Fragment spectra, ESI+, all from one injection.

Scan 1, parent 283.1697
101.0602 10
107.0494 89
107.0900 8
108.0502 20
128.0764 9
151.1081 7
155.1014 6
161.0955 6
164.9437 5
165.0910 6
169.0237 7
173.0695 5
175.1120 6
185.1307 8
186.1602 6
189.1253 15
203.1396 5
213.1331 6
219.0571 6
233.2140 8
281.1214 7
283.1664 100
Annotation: Tentative formulas, best first: C19H23O2+ (score 0.41, explains 32%). Fragments with one fitting formula: 101.0602 C5H9O2+. Elutes at 4.5 min.

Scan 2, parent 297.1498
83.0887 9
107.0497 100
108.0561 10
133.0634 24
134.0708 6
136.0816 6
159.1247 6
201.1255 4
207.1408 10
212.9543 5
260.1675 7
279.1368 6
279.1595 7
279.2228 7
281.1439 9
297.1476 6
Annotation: C19H21O3+; most likely C19H20O3 as [M+H]+. No structure assigned. This scan alone may not settle the call. Confidence 0.79. Elutes at 4.5 min.
Assigned peaks: 107.0497 = C7H7O+; 108.0561 = C7H8O+•; 279.1368 = C19H19O2+; 297.1476 = C19H21O3+ (precursor)
Candidates for C19H20O3 [M+H]+, with the chance of each: Platyphyllenone, O=C(C=CCCc1ccc(O)cc1)CCc1ccc(O)cc1 0.13; none of these 0.87

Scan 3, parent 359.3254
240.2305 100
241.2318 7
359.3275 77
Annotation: Tentatively CCCCCCCCCCCC(=O)NCCC[N+](C)(C)CC(O)CO or a related isomer (C20H43N2O3, [M]+). Likely class: Fatty Acyls. This scan alone may not settle the call. Confidence 0.69. Elutes at 4.6 min.
Assigned peaks: 240.2305 = C15H30NO+; 359.3275 = C20H43N2O3+ (precursor)
Candidates for C20H43N2O3 [M]+, with the chance of each: CCCCCCCCCCCC(=O)NCCC[N+](C)(C)CC(O)CO 0.69; none of these 0.31

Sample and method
Species: Homo sapiens
Instrument: maXis
Preparation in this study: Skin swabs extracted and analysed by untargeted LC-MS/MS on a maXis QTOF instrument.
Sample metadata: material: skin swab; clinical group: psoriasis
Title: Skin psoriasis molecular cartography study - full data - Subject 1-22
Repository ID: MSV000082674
